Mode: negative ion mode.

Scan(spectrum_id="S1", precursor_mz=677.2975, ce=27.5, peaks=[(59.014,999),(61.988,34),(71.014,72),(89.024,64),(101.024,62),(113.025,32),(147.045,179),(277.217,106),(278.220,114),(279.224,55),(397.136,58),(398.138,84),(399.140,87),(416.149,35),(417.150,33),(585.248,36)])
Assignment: Low-mass fragments fit 101.024 C4H5O3-, 89.024 C3H5O3-, 71.014 C3H3O2-, 59.014 C2H3O2-. Formula: undetermined. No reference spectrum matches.

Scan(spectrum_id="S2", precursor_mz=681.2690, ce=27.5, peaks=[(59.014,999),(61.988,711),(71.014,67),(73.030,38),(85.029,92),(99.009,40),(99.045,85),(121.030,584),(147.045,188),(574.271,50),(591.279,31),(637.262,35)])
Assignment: Low-mass fragments fit 99.045 C5H7O2-, 85.029 C4H5O2-, 71.014 C3H3O2-, 59.014 C2H3O2-. Formula: undetermined. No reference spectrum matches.

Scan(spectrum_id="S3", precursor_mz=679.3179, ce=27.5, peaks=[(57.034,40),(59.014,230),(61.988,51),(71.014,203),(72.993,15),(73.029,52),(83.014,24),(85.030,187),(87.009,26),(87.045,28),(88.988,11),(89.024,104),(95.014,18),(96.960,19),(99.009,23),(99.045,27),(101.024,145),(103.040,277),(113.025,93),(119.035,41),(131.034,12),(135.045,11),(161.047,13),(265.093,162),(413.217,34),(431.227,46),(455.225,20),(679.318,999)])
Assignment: Low-mass fragments fit 113.025 C5H5O3-, 103.040 C4H7O3-, 101.024 C4H5O3-, 99.045 C5H7O2-, 99.009 C4H3O3-, 95.014 C5H3O2-, 89.024 C3H5O3-, 87.045 C4H7O2-, 87.009 C3H3O3-, 85.030 C4H5O2-, 83.014 C4H3O2-, 73.029 C3H5O2-, 72.993 C2HO3-, 71.014 C3H3O2-, 59.014 C2H3O2-, 57.034 C3H5O-. Commonly read as 113.025 (hexuronic acid or hexose fragment), 89.024 (lactate), though other structures fit. Formula: undetermined. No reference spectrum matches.

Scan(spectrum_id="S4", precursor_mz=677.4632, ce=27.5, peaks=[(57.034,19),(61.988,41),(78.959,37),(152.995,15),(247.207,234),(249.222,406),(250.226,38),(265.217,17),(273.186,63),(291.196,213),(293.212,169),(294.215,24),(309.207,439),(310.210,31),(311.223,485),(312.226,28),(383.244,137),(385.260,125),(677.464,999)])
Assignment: Best ion formula, uncertain: C39H65O9-. Confidence 0.81.
Peaks:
247.207: C17H27O-
249.222: C17H29O-
273.186: C18H25O2-
293.212: C18H29O3-
311.223: C18H31O4-
385.260: C21H37O6-
677.464: precursor

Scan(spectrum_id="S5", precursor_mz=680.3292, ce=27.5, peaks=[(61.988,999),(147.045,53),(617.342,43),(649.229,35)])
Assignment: Best ion formula, uncertain: C34H50NO13-. Confidence 0.77.
Peaks:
147.045: C9H7O2-

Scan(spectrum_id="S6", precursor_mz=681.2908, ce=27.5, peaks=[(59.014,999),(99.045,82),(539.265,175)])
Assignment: Low-mass fragments fit 99.045 C5H7O2-, 59.014 C2H3O2-. Formula: undetermined. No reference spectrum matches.

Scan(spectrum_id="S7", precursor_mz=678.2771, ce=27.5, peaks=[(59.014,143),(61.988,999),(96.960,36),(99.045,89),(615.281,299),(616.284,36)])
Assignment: Formula candidates: C33H44NO14- 0.83. Under C33H44NO14-: peaks explained: 99.045 C5H7O2-, 59.014 C2H3O2-. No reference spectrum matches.

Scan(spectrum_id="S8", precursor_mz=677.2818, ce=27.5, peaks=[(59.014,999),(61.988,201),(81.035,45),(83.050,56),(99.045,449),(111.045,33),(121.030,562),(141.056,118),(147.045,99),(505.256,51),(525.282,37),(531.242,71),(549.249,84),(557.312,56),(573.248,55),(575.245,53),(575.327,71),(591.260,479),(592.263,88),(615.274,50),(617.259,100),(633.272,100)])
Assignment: Low-mass fragments fit 141.056 C7H9O3-, 99.045 C5H7O2-, 83.050 C5H7O-, 59.014 C2H3O2-. Formula: undetermined. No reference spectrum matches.

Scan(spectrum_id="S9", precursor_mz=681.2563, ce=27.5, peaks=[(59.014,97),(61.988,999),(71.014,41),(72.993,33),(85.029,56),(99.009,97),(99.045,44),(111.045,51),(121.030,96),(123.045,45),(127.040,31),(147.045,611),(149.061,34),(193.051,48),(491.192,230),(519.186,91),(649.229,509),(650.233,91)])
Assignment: Composition C36H41O13-; not identified further. Confidence 0.99.
Peaks:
59.014: C2H3O2-
71.014: C3H3O2-
85.029: C4H5O2-
99.009: C4H3O3-
99.045: C5H7O2-
111.045: C6H7O2-
121.030: C7H5O2-
123.045: C7H7O2-
147.045: C9H7O2-
193.051: C10H9O4-
491.192: C25H31O10-
649.229: C35H37O12-

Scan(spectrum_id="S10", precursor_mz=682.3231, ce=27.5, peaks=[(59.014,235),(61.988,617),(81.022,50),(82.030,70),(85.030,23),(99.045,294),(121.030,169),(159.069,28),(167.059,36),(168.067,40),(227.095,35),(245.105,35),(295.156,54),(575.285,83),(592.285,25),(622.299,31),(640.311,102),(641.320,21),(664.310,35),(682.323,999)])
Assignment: Low-mass fragments fit 168.067 C8H10NO3-, 99.045 C5H7O2-, 82.030 C4H4NO-, 59.014 C2H3O2-. Formula: undetermined. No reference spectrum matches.

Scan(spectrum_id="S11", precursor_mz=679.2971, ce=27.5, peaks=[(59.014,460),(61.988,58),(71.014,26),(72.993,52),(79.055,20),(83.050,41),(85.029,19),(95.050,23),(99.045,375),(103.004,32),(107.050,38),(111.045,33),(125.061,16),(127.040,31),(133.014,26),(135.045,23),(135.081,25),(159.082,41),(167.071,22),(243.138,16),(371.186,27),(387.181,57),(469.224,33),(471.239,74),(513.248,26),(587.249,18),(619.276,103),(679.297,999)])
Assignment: Low-mass fragments fit 111.045 C6H7O2-, 107.050 C7H7O-, 103.004 C3H3O4-, 99.045 C5H7O2-, 83.050 C5H7O-, 72.993 C2HO3-, 71.014 C3H3O2-, 59.014 C2H3O2-. Formula: undetermined. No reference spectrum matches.

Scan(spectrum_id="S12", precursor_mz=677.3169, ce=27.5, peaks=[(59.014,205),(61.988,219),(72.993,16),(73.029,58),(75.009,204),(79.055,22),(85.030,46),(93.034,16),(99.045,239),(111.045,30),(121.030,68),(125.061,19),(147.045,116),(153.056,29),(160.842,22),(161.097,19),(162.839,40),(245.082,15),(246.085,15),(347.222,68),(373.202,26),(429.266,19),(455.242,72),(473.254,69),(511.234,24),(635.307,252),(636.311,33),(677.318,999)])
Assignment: Precursor loses C2H2O to 635.307. Low-mass fragments fit 125.061 C7H9O2-, 111.045 C6H7O2-, 99.045 C5H7O2-, 93.034 C6H5O-, 85.030 C4H5O2-, 79.055 C6H7-, 75.009 C2H3O3-, 73.029 C3H5O2-, 72.993 C2HO3-, 59.014 C2H3O2-. Formula candidates: C29H50N4O12P- 0.20. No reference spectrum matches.

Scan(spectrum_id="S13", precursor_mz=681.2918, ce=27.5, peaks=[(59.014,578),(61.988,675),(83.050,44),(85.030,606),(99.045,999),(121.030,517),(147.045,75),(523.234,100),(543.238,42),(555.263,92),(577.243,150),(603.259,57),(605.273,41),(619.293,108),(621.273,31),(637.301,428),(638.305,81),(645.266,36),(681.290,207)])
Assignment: Best ion formula, uncertain: C37H45O12-. Confidence 0.51.
Peaks:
59.014: C2H3O2-
83.050: C5H7O-
85.030: C4H5O2-
99.045: C5H7O2-
121.030: C7H5O2-
147.045: C9H7O2-
523.234: C30H35O8-
555.263: C31H39O9-
619.293: C36H43O9-
637.301: C36H45O10-
681.290: precursor

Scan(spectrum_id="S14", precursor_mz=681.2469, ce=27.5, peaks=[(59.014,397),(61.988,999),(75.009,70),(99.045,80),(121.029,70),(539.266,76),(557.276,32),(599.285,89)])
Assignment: Low-mass fragments fit 121.029 C7H5O2-, 99.045 C5H7O2-, 75.009 C2H3O3-, 59.014 C2H3O2-. Formula: undetermined. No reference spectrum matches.

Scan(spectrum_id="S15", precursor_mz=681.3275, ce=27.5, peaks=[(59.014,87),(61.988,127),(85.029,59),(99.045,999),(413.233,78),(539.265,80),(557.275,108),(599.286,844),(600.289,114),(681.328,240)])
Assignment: Best ion formula, uncertain: C38H49O11-. Confidence 0.51.
Peaks:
59.014: C2H3O2-
85.029: C4H5O2-
99.045: C5H7O2-
539.265: C31H39O8-
599.286: C33H43O10-
681.328: precursor

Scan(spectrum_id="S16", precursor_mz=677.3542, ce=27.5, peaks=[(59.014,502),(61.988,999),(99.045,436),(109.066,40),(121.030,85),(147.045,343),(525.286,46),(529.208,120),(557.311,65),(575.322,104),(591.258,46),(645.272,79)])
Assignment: Best ion formula, uncertain: C36H53O12-. Confidence 0.79.
Peaks:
59.014: C2H3O2-
99.045: C5H7O2-
109.066: C7H9O-
121.030: C7H5O2-
147.045: C9H7O2-
525.286: C31H41O7-

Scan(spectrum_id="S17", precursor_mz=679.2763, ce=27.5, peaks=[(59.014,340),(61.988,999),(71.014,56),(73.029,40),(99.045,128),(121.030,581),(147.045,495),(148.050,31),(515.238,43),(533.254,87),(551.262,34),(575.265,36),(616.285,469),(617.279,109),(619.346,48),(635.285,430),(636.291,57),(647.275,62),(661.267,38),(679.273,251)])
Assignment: Best ion formula, uncertain: C37H43O12-.

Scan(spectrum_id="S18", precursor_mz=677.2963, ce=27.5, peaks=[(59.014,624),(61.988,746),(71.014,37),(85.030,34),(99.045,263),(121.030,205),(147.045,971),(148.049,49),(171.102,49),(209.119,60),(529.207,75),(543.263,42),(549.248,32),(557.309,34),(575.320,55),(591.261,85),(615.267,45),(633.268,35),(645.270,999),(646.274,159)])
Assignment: Best ion formula, uncertain: C38H45O11-. Confidence 0.58.
Peaks:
59.014: C2H3O2-
99.045: C5H7O2-
121.030: C7H5O2-
147.045: C9H7O2-
171.102: C9H15O3-
209.119: C12H17O3-
543.263: C30H39O9-
591.261: C34H39O9-
645.270: C37H41O10-

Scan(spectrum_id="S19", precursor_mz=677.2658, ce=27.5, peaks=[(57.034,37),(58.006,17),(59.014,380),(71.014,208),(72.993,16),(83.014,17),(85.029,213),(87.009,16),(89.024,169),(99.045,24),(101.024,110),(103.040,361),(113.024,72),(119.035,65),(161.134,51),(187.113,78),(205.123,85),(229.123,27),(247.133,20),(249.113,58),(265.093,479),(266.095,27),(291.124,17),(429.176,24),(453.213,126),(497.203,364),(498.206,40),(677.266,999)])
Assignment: Ion C30H45O17-, likely [M-H]- of C30H46O17; structure open. Confidence 0.95.
Peaks:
57.034: C3H5O-
59.014: C2H3O2-
71.014: C3H3O2-
85.029: C4H5O2-
89.024: C3H5O3-
99.045: C5H7O2-
101.024: C4H5O3-
103.040: C4H7O3-
113.024: C5H5O3-
119.035: C4H7O4-
161.134: C12H17-
187.113: C13H15O-
205.123: C13H17O2-
229.123: C15H17O2-
429.176: C20H29O10-
453.213: C23H33O9-
497.203: C24H33O11-
677.266: precursor

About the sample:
Study organism: Melia azedarach
Mass spectrometer: Q Exactive
Dataset: Reference metabolome of Melia azedarach, several tissues, redundant spectra removed
